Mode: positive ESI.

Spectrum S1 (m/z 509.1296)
77.092 4
159.026 5
171.154 4
185.022 10
329.065 46 "C17H13O7+"
334.926 12
347.075 98 "C17H15O8+"
509.128 100 "C23H25O13+ precursor"
Annotation: Ion formula probably C23H25O13+. (p = 0.85). Observed at 1.9 min.

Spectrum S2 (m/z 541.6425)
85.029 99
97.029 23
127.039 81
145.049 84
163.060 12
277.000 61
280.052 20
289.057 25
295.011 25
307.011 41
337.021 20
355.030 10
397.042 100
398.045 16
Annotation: Low-mass fragments fit 97.029 C5H5O2+, 85.029 C4H5O2+. No confident formula. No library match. Observed at 1.9 min.

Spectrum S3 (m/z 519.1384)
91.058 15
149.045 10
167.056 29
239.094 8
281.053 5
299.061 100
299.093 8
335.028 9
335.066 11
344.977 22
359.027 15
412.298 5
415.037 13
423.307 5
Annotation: Likely siloxane background ion. (p = 0.95). Observed at 1.0 min.

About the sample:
Species: Dryopteris
Acquired on: Orbitrap Fusion
Sample: material: stem; setting: botanical garden, adult live plants
Title: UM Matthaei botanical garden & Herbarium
Keywords: Plant peptides
